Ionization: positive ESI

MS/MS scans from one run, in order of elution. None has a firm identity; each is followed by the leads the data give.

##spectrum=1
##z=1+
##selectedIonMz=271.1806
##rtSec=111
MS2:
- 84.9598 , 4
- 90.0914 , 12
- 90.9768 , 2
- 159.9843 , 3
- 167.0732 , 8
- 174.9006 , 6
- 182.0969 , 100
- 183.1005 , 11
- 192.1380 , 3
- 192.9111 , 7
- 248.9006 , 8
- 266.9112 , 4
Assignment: Tentative formulas, best first: C17H23N2O+ 0.80. The first would be C17H22N2O as [M+H]+. Under C17H23N2O+: fragments: 182.0969 C13H12N+, 90.0914 C4H12NO+. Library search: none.

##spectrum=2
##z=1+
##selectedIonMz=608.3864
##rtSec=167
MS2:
- 55.9952 , 4
- 81.8704 , 5
- 87.0442 , 16 C4H7O2+
- 89.0598 , 100 C4H9O2+
- 90.0630 , 5
- 133.0864 , 61 C6H13O3+
- 186.9917 , 5
- 204.9211 , 5
- 242.7579 , 5
- 249.8425 , 5
- 251.9799 , 5
- 341.3025 , 6
- 420.0502 , 6
- 464.2157 , 6
Assignment: Tentatively HO-PEG13-OH, OCCOCCOCCOCCOCCOCCOCCOCCOCCOCCOCCOCCOCCO (C26H54O14, [M+NH4]+). The call may need more than this one scan.
Possible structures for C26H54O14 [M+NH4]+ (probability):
0.52 HO-PEG13-OH, OCCOCCOCCOCCOCCOCCOCCOCCOCCOCCOCCOCCOCCO
0.48 other

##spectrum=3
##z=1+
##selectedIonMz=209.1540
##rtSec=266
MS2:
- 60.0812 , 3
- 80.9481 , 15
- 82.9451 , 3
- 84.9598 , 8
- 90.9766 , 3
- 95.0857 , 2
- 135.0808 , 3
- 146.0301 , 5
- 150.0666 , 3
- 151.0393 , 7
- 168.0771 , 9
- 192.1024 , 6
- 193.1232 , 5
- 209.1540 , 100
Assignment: Ion formula probably C13H21O2+. This scan alone may not settle the call.

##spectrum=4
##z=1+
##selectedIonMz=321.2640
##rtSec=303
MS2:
- 57.0704 , 15 C4H9+
- 71.0859 , 30 C5H11+
- 85.1014 , 19 C6H13+
- 89.0598 , 100
- 90.0632 , 6
- 91.8887 , 3
- 107.0705 , 4
- 133.0863 , 32
- 151.0967 , 7 C6H15O4+
- 177.1124 , 8
- 195.1234 , 21 C8H19O5+
- 197.1534 , 3
- 199.1697 , 24
- 321.2630 , 8 C17H37O5+ precursor
Assignment: Tentatively 2-[2-[2-(2-nonoxyethoxy)ethoxy]ethoxy]ethanol, CCCCCCCCCOCCOCCOCCOCCO (C17H36O5, [M+H]+). Class: Organooxygen compounds.
Possible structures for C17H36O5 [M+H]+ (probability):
0.51 2-[2-[2-(2-nonoxyethoxy)ethoxy]ethoxy]ethanol, CCCCCCCCCOCCOCCOCCOCCO
0.04 2-[2-[2-[2-(3-methyloctoxy)ethoxy]ethoxy]ethoxy]ethanol, CCCCCC(C)CCOCCOCCOCCOCCO
0.45 other
